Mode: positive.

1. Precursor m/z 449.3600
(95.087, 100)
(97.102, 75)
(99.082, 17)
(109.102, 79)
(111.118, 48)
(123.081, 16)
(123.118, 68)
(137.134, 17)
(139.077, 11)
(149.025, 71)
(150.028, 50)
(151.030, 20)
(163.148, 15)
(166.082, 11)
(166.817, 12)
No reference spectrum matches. Formula: undetermined. Low-mass fragments fit 111.118 C8H15+, 97.102 C7H13+. RT = 72.0 min

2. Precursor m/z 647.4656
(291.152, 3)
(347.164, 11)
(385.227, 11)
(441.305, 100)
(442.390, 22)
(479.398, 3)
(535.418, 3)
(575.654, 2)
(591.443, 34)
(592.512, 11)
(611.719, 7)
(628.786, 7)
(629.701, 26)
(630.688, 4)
Ion formula probably C42H64O3P+. This scan alone may not settle the call. RT = 72.4 min

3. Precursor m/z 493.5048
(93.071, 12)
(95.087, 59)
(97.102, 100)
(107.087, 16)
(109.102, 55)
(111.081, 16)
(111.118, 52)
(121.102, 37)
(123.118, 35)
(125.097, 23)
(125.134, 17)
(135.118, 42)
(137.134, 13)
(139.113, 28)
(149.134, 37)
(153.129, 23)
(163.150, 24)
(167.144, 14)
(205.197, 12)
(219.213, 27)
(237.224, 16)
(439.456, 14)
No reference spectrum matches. Candidate ion formulas, none certain: C33H65O2+, score 0.38. Low-mass fragments fit 125.134 C9H17+, 111.118 C8H15+, 97.102 C7H13+. RT = 72.5 min

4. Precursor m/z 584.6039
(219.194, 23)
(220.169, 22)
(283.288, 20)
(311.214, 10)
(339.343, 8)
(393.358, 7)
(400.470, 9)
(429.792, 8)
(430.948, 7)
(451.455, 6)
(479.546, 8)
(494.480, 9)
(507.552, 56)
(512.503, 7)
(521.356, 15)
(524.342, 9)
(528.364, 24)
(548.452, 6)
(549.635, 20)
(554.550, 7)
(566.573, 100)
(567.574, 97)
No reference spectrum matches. Candidate ion formulas, none certain: C37H78NO3+, score 0.50. Under C37H78NO3+: main product ions: 567.574 C37H75O3+, 554.550 C35H72NO3+, 512.503 C32H66NO3+, 507.552 C35H71O+. RT = 72.6 min

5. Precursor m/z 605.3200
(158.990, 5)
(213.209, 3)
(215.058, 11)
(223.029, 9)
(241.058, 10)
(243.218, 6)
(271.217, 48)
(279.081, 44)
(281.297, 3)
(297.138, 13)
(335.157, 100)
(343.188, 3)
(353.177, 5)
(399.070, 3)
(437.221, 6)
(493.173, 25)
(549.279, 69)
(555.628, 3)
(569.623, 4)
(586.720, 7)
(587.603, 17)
Composition C33H51O6P2+; not identified further. This scan alone may not settle the call. RT = 72.7 min

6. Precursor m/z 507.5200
(95.087, 5) C7H11+
(97.102, 10) C7H13+
(109.102, 4) C8H13+
(111.118, 7) C8H15+
(123.118, 4) C9H15+
(125.097, 2) C8H13O+
(125.134, 3) C9H17+
(135.118, 3) C10H15+
(137.134, 2) C10H17+
(139.113, 2) C9H15O+
(149.134, 2) C11H17+
(153.129, 2) C10H17O+
(163.150, 2) C12H19+
(167.145, 2) C11H19O+
(181.161, 2) C12H21O+
(219.213, 2) C16H27+
(223.208, 2) C15H27O+
(237.224, 3) C16H29O+
(251.240, 2) C17H31O+
(433.445, 2) C30H57O+ (loss of C4H10O)
(453.471, 25) C30H61O2+ (loss of C4H6)
(507.518, 100) precursor
Ion formula probably C34H67O2+. RT = 72.7 min

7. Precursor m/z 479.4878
(93.071, 5) C7H9+
(95.087, 51) C7H11+
(97.102, 100) C7H13+
(103.077, 9) C5H11O2+
(107.087, 5) C8H11+
(109.102, 35) C8H13+
(111.118, 53) C8H15+
(121.103, 11) C9H13+
(123.118, 22) C9H15+
(125.097, 12) C8H13O+
(125.134, 16) C9H17+
(135.118, 13) C10H15+
(137.134, 10) C10H17+
(139.113, 10) C9H15O+
(149.134, 13) C11H17+
(151.150, 6) C11H19+
(153.129, 7) C10H17O+
(163.150, 9) C12H19+
(167.144, 4) C11H19O+
(177.166, 6) C13H21+
(425.440, 35) C28H57O2+ (loss of C4H6)
(479.483, 32) precursor
Ion formula probably C32H63O2+. RT = 72.8 min

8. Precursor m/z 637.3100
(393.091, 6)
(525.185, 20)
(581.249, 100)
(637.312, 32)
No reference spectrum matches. Candidate ion formulas, none certain: C29H49O15+, score 0.33. Precursor loses C4H8 to 581.249. RT = 72.9 min

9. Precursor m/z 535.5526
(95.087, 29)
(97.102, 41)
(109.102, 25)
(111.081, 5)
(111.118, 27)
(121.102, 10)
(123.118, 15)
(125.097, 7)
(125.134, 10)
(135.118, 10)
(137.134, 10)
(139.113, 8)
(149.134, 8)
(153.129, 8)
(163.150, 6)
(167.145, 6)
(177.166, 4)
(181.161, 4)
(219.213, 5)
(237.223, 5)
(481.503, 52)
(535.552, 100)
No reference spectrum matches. Candidate ion formulas, none certain: C36H71O2+, score 0.39. Low-mass fragments fit 125.134 C9H17+, 111.118 C8H15+, 97.102 C7H13+. RT = 73.0 min

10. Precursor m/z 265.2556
(93.071, 3) C7H9+ (loss of C11H24O)
(95.087, 15) C7H11+ (loss of C11H22O)
(97.066, 6) C6H9O+ (loss of C12H24)
(97.102, 17) C7H13+ (loss of C11H20O)
(107.087, 4) C8H11+ (loss of C10H22O)
(109.102, 13) C8H13+ (loss of C10H20O)
(111.082, 8) C7H11O+ (loss of C11H22)
(111.118, 10) C8H15+ (loss of C10H18O)
(121.102, 9) C9H13+ (loss of C9H20O)
(123.118, 7) C9H15+ (loss of C9H18O)
(125.097, 4) C8H13O+ (loss of C10H20)
(135.118, 11) C10H15+ (loss of C8H18O)
(137.134, 4) C10H17+ (loss of C8H16O)
(139.113, 3) C9H15O+ (loss of C9H18)
(149.134, 8) C11H17+ (loss of C7H16O)
(151.150, 4) C11H19+ (loss of C7H14O)
(163.150, 5) C12H19+ (loss of C6H14O)
(165.166, 3) C12H21+ (loss of C6H12O)
(177.166, 3) C13H21+ (loss of C5H12O)
(191.181, 3) C14H23+ (loss of C4H10O)
(247.245, 19) C18H31+ (loss of H2O)
(265.256, 100) precursor
Composition C18H33O+; not identified further. RT = 73.0 min

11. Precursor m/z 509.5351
(95.087, 34) C7H11+
(97.102, 35) C7H13+
(103.077, 33) C5H11O2+
(107.087, 13) C8H11+
(109.102, 25) C8H13+
(111.082, 12) C7H11O+
(111.118, 14) C8H15+
(117.092, 15) C6H13O2+
(121.102, 20) C9H13+
(123.118, 15) C9H15+
(125.097, 18) C8H13O+
(135.118, 23) C10H15+
(139.113, 17) C9H15O+
(149.134, 20) C11H17+
(153.129, 14) C10H17O+
(163.150, 12) C12H19+
(223.054, 100)
(254.251, 25)
(279.118, 19)
(282.282, 27)
(397.064, 11)
(453.127, 26)
C34H69O2+; most likely C34H68O2 as [M+H]+. No structure assigned. RT = 73.1 min

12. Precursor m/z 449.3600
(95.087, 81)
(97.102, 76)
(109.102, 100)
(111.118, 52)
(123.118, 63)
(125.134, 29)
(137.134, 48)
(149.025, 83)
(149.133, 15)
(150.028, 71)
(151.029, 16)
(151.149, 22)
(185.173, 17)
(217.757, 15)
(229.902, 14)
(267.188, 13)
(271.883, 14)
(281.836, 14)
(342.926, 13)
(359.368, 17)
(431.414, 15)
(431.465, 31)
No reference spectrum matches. Formula: undetermined. Low-mass fragments fit 125.134 C9H17+, 111.118 C8H15+, 97.102 C7H13+. RT = 73.2 min

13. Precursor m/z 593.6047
(309.297, 100) C19H37N2O+
(310.289, 23)
(327.293, 32)
(575.593, 15) C38H75N2O+ (loss of H2O)
Likely CCCCCCCCCCCCCCCCCC(=O)NCCNC(=O)CCCCCCCCCCCCCCCCC or a close isomer (C38H76N2O2, [M+H]+). Class: Fatty Acyls. This scan alone may not settle the call. RT = 73.5 min.
Candidates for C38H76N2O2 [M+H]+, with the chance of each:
- CCCCCCCCCCCCCCCCCC(=O)NCCNC(=O)CCCCCCCCCCCCCCCCC (71%)
- none of these (29%)

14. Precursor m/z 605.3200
(159.154, 4)
(205.053, 3)
(213.159, 4)
(215.092, 8)
(222.983, 7)
(241.071, 11)
(243.136, 5)
(271.179, 39)
(279.098, 37)
(297.084, 17)
(335.171, 100)
(335.832, 6)
(343.088, 4)
(353.147, 7) C18H27O3P2+
(399.151, 4) C19H29O5P2+ (*P1OCC2(CO1)COP(Oc1ccc(C(C)(C)C)cc1C(C)(C)C)OC2)
(437.145, 5)
(493.232, 24) C26H39O5P2+ (loss of C7H12O)
(549.247, 67)
(549.937, 3)
(586.681, 7)
(587.640, 19)
(588.442, 3)
[M+H]+ of C33H50O6P2, probably Bis (2,4-di-tert-butylphenyl) pentaerythritol diphosphite, CC(C)(C)c1ccc(OP2OCC3(CO2)COP(Oc2ccc(C(C)(C)C)cc2C(C)(C)C)OC3)c(C(C)(C)C)c1. This scan alone may not settle the call. RT = 73.8 min.
Candidates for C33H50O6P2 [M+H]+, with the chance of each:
- Bis (2,4-di-tert-butylphenyl) pentaerythritol diphosphite, CC(C)(C)c1ccc(OP2OCC3(CO2)COP(Oc2ccc(C(C)(C)C)cc2C(C)(C)C)OC3)c(C(C)(C)C)c1 (73%)
- none of these (27%)

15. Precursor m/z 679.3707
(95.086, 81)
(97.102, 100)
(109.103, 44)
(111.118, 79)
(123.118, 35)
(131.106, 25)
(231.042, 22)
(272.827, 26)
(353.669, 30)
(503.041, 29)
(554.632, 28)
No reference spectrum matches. Formula: undetermined. Low-mass fragments fit 111.118 C8H15+, 97.102 C7H13+. RT = 74.0 min

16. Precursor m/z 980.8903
(423.463, 70) C29H59O+
(451.536, 100)
(479.553, 53)
(507.524, 36) C34H67O2+
(567.582, 60) C37H75O3+
(595.646, 70) C40H83O2+
(623.665, 31)
(665.681, 38) C44H89O3+
(679.843, 38)
(707.694, 32) C46H91O4+
(735.786, 40)
(749.794, 60)
(763.749, 34)
(777.787, 57) C51H101O4+
(791.825, 64) C53H107O3+ (loss of C7H11NO5)
(805.881, 29) C55H113O2+ (loss of C5H5NO6)
(819.885, 36)
(833.922, 32) C57H117O2+ (loss of C3HNO6)
(847.959, 31)
(918.048, 53)
(963.176, 83)
(964.075, 30)
Ion formula probably C60H118NO8+. This scan alone may not settle the call. RT = 74.2 min

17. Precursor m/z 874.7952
(549.503, 7)
(551.641, 7)
(573.556, 4)
(575.528, 100) C34H71O6+
(576.530, 2)
(577.545, 50)
(578.483, 2)
(589.617, 4)
(601.543, 68) C36H73O6+
(603.529, 63)
(629.579, 2)
(839.786, 8)
(856.933, 3)
(857.870, 48)
Ion formula probably C55H104NO6+. Class: Glycerolipids. RT = 74.4 min

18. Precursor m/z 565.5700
(281.265, 86) C17H33N2O+
(282.244, 21) C17H32NO2+
(299.265, 28)
(309.290, 100) C19H37N2O+
(310.260, 19)
(327.301, 30) C19H39N2O2+
(335.127, 3)
(509.218, 14)
(547.569, 23)
(548.613, 4)
Tentatively N-[2-(hexadecanoylamino)ethyl]octadecanamide, CCCCCCCCCCCCCCCCCC(=O)NCCNC(=O)CCCCCCCCCCCCCCC or a related isomer (C36H72N2O2, [M+H]+). This scan alone may not settle the call. RT = 74.7 min.
Candidates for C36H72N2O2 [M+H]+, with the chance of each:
- N-[2-(hexadecanoylamino)ethyl]octadecanamide, CCCCCCCCCCCCCCCCCC(=O)NCCNC(=O)CCCCCCCCCCCCCCC (69%)
- none of these (31%)

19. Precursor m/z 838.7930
(425.488, 2)
(509.496, 3)
(523.567, 5)
(537.483, 38)
(551.527, 54)
(565.559, 100) C37H73O3+
(579.633, 28)
(593.665, 8) C41H85O+
(761.615, 5)
(791.620, 10)
(821.045, 5)
(821.903, 4)
Ion formula probably C52H104NO6+. RT = 75.2 min

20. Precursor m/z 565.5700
(281.295, 88) C18H37N2+
(282.267, 21)
(299.280, 28) C22H35+
(309.328, 100) C20H41N2+
(310.286, 19)
(327.330, 31) C21H43O2+
(327.990, 2)
(335.208, 3)
(509.182, 14)
(547.591, 22)
(548.551, 3)
Ion formula probably C36H73N2O2+. RT = 75.7 min

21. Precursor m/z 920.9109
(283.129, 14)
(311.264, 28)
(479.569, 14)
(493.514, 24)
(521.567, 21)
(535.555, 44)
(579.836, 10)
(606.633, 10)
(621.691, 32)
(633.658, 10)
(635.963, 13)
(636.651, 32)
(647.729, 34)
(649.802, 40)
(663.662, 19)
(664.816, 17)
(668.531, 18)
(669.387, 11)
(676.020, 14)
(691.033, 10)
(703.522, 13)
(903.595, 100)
Ion formula probably C59H118NO5+. RT = 75.8 min

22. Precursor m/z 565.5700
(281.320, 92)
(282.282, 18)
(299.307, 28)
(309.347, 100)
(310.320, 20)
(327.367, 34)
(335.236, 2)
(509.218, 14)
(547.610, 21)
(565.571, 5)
Composition C36H73N2O2+; not identified further. This scan alone may not settle the call. RT = 76.8 min

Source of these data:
Species: Mus musculus
MS platform: LTQ Orbitrap Velos
Preparation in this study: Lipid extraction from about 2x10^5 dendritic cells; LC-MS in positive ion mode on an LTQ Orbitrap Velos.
Material: dendritic cells
Time: 4 h
Method: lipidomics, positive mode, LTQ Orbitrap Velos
Treatment: West Nile virus wild type (WNV-NY)
Project: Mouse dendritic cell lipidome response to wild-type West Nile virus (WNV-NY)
Keywords: omics, proteomics, West Nile virus
Repository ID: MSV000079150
